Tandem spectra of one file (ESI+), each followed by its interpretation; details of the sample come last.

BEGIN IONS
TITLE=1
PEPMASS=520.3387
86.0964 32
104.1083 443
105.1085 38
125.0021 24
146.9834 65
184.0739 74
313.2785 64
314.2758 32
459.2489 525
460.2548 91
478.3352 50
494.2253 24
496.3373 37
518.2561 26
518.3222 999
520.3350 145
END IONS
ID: The ion is C26H51NO7P+. This scan alone may not settle the call. RT 501 s.

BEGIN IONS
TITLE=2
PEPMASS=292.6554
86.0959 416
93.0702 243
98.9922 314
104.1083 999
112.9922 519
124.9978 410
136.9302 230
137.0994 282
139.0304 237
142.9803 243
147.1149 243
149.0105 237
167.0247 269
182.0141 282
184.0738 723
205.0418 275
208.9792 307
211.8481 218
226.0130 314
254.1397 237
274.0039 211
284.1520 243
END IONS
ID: Formula: undetermined. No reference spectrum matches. RT 505 s.

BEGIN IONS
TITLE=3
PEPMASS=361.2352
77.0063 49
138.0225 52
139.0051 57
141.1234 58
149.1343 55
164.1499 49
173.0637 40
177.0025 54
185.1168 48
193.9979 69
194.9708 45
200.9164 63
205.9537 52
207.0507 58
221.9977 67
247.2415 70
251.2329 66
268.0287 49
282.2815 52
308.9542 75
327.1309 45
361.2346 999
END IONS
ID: Formula: undetermined. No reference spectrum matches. RT 518 s.

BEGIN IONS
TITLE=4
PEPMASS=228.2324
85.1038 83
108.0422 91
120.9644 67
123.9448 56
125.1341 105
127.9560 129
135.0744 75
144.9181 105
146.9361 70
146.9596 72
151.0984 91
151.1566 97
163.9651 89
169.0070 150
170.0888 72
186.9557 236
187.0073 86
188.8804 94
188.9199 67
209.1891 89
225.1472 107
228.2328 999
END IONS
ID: Tentative composition C14H30NO+. RT 542 s.

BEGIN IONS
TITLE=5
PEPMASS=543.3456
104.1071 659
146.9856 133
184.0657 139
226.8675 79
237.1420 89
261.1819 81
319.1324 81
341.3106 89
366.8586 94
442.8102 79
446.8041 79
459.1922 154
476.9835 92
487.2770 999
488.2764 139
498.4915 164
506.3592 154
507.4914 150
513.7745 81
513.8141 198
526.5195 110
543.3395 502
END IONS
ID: Formula: undetermined. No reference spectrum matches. RT 552 s.

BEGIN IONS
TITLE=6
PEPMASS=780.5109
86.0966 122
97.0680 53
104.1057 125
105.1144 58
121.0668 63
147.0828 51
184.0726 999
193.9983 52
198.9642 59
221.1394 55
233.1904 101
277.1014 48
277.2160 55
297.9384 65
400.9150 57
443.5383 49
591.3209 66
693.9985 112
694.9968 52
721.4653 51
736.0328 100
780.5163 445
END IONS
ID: Formula: undetermined. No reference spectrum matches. RT 552 s.

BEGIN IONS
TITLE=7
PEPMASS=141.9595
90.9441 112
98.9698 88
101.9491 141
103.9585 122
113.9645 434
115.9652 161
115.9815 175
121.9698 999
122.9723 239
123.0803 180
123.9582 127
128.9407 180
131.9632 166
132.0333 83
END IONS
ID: Likely inorganic or metal-containing ion. RT 577 s.

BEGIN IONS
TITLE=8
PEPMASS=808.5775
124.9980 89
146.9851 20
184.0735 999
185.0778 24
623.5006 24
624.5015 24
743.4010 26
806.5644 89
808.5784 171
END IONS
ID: Tentative composition C44H84NNaO8P+. This ion alone may not settle the call. RT 583 s.

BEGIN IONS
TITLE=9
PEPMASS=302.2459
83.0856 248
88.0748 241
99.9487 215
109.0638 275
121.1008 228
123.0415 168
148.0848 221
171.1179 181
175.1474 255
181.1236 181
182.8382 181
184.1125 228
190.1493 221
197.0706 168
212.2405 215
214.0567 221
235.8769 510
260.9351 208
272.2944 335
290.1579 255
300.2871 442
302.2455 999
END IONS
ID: Tentative composition C18H33NNaO+. This ion alone may not settle the call. Much of the strong signal is not assigned to this ion. RT 590 s.

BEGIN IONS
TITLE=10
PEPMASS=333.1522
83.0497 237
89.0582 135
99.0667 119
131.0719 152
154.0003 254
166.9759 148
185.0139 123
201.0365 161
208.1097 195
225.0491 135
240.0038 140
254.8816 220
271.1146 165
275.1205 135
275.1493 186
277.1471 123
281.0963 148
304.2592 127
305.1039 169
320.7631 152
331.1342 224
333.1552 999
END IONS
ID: Formula: undetermined. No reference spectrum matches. RT 593 s.

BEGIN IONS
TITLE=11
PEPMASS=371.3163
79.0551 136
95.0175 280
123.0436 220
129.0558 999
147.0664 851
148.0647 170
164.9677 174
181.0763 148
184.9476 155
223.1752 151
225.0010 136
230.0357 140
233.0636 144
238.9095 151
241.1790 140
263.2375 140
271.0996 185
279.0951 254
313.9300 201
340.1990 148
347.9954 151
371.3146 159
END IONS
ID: Tentative composition C22H43O4+. Much of the strong signal is not assigned to this ion. RT 593 s.

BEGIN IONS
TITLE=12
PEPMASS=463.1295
102.1301 151
149.0476 205 C8H7NO2+•
167.0569 224
168.0555 176
192.0004 199
207.0321 432 C5H10F3O3S+
208.0382 151
209.0308 224
209.0769 148
223.0668 999 C11H13NO2S+•
224.0671 325
225.0404 813
225.0629 271
228.0378 195
281.0513 369
283.0459 233
285.0089 277
297.0918 243
298.0823 199
299.0673 807
356.0757 189
453.2595 161
END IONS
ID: Tentative composition C23H22F3N2O3S+. RT 602 s.

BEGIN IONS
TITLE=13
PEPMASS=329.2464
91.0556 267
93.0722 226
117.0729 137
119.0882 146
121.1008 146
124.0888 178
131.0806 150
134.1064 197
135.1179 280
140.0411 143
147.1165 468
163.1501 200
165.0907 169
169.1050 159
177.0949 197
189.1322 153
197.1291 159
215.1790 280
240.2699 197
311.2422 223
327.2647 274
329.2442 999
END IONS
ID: Formula: undetermined. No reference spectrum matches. RT 613 s.

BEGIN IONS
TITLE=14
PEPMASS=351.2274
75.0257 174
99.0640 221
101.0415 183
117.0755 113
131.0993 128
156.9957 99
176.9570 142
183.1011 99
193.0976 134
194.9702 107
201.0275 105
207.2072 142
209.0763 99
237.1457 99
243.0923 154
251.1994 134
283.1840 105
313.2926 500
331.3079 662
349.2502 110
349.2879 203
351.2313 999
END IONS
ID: Tentative composition C22H32NaO2+. This ion alone may not settle the call. Much of the strong signal is not assigned to this ion. RT 613 s.

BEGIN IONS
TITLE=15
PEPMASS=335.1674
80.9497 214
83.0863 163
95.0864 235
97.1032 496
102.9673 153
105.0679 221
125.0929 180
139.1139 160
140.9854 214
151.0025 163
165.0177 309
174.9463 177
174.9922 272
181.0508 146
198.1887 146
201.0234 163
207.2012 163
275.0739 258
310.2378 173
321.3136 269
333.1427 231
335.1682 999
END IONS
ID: Formula: undetermined. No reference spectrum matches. RT 624 s.

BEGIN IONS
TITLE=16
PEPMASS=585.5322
89.0601 49
101.0734 57
125.0180 56
134.0914 66
155.1042 54
159.0460 45
217.1202 105 C12H18NaO2+
240.0991 88
241.9595 44
250.1174 71
253.2255 47 C13H30N2NaO+
263.1291 95
303.7511 53
304.2619 999 C18H35NNaO+
305.2652 146
306.2747 57
334.0735 69
362.9772 52
379.2872 48
403.2061 58
505.3533 60
514.1814 54
END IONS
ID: Tentative composition C36H70N2NaO2+. This ion alone may not settle the call. RT 624 s.

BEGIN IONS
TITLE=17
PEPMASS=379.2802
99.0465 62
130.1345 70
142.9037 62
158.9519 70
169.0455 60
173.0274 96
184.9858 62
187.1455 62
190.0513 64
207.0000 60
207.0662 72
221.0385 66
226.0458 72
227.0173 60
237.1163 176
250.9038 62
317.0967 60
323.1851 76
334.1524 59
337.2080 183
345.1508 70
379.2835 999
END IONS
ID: Tentative composition C21H40NaO4+. This ion alone may not settle the call. RT 626 s.

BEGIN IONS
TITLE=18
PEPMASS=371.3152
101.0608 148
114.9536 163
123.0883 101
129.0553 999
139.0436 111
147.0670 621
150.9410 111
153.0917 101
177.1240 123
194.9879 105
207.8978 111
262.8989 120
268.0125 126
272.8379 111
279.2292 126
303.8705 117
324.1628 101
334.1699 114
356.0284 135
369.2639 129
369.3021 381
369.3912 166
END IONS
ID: The ion is C22H43O4+. RT 637 s.

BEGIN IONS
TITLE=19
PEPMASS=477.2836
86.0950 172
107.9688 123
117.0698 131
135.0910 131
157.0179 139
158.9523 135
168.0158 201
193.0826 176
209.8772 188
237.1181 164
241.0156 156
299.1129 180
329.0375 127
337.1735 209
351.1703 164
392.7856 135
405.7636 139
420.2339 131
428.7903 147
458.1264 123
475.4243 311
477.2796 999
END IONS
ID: Formula: undetermined. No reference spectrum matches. RT 638 s.

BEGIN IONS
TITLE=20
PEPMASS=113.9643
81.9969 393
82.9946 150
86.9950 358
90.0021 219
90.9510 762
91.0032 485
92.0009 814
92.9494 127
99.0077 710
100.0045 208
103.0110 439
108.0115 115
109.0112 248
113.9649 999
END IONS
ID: Formula: undetermined. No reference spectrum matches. RT 640 s.

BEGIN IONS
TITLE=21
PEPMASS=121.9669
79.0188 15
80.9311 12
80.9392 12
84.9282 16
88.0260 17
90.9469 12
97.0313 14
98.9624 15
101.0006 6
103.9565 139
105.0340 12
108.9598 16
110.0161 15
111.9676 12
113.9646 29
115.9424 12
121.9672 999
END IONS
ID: Likely inorganic or metal-containing ion. RT 654 s.

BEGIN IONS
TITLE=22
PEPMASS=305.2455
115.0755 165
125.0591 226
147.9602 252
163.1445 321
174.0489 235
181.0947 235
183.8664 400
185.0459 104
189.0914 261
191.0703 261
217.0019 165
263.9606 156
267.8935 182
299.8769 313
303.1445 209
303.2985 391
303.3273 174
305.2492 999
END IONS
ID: The ion is C18H34NaO2+. This ion alone may not settle the call. RT 659 s.

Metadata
Sample origin: Mus musculus
Mass spectrometer: maXis 4G
Setting: specific-pathogen-free
Material: peripheral blood plasma
Extract: methanol
Dose: 10x dilution
Project: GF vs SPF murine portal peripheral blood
